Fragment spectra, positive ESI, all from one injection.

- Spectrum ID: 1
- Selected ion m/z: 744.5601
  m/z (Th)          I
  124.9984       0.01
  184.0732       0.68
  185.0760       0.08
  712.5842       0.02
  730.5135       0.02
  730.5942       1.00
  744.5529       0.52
Ion formula C41H79NO8P+; adduct and structure open. It comes off at 353 s.

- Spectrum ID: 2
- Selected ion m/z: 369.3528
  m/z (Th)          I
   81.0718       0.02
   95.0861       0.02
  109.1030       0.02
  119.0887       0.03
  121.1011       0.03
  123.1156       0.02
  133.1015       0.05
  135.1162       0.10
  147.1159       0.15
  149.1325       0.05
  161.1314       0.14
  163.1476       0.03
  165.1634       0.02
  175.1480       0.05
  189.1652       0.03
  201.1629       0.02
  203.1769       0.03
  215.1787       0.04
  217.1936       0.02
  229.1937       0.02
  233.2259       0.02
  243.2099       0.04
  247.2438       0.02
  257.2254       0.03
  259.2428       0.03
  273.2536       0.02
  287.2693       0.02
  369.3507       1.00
[M+H-H2O]+ of C27H46O; a weak lead is Cholesterol, CC(C)CCCC(C)C1CCC2C3CC=C4CC(O)CCC4(C)C3CCC12C or something close to it. It comes off at 357 s.
Structure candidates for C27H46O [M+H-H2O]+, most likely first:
- Cholesterol, CC(C)CCCC(C)C1CCC2C3CC=C4CC(O)CCC4(C)C3CCC12C 30%
- other 70%
Annotated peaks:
- 369.3507: C27H45+ (precursor)
- 259.2428: C19H31+
- 257.2254: C19H29+
- 243.2099: C18H27+
- 233.2259: C17H29+
- 229.1937: C17H25+
- 217.1936: C16H25+
- 215.1787: C16H23+
- 201.1629: C15H21+
- 175.1480: C13H19+
- 165.1634: C12H21+
- 163.1476: C12H19+
- 149.1325: C11H17+
- 147.1159: C11H15+
- 135.1162: C10H15+
- 133.1015: C10H13+
- 121.1011: C9H13+
- 95.0861: C7H11+

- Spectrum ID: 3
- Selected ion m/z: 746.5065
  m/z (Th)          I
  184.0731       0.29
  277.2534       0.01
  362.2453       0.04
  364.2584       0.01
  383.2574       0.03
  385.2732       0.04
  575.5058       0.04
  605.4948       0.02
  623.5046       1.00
Probably PE 38:6, C43H74NO8P, as [M+H-H2O]+. It comes off at 372 s.
Annotated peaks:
- 623.5046: C41H67O4+
- 362.2453: C18H37NO4P+
- 184.0731: C5H15NO4P+

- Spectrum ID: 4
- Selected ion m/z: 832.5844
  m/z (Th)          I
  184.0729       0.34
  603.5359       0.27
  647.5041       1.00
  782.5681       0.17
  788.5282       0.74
C48H83NO8P+; most likely C48H82NO8P as [M+H]+. No structure assigned. It comes off at 354 s.
Annotated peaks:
- 782.5681: C44H81NO8P+
- 603.5359: C39H71O4+
- 184.0729: C5H15NO4P+

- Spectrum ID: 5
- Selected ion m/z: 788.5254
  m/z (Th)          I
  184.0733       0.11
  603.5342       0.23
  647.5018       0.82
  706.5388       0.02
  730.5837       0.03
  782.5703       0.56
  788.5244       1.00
Ion formula C45H75NO8P+; adduct and structure open. It comes off at 354 s.

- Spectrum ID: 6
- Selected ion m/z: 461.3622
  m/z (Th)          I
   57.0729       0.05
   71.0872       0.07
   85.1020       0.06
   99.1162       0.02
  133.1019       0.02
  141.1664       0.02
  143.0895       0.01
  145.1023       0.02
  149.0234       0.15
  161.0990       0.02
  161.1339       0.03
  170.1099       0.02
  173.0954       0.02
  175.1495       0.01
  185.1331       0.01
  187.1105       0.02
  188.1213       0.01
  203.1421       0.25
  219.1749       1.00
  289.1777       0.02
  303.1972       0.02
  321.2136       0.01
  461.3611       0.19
Tentative composition C29H49O4+. This spectrum alone may not be enough to confirm it. It comes off at 339 s.
Annotated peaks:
- 461.3611: C29H49O4+ (precursor)
- 219.1749: C15H23O+
- 203.1421: C14H19O+
- 149.0234: C8H5O3+
- 85.1020: C6H13+

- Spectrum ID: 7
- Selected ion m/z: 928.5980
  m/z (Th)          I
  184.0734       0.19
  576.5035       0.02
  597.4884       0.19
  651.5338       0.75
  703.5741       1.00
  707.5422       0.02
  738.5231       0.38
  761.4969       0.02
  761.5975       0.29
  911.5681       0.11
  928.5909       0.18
Tentative composition C49H87NO13P+. This scan alone may not settle the call. It comes off at 349 s.
Annotated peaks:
- 928.5909: C49H87NO13P+ (precursor)
- 911.5681: C49H84O13P+
- 738.5231: C38H77NO10P+
- 184.0734: C5H15NO4P+

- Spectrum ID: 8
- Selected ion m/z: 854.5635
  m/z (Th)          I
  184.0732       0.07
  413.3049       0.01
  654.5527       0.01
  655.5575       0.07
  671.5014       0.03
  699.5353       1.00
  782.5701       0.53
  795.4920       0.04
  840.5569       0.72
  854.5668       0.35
A weak lead: PC 40:7, C48H82NO8P, [M+Na]+. This ion alone may not settle the call. It comes off at 371 s.
Annotated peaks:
- 854.5668: C48H82NNaO8P+ (precursor)
- 795.4920: C45H73NaO8P+

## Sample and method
Sample origin: Mus musculus
Run details: genotype: Abca1/Abcg1 double knockout, cone specific; material: retinal tissue; time: 1 year old
Title: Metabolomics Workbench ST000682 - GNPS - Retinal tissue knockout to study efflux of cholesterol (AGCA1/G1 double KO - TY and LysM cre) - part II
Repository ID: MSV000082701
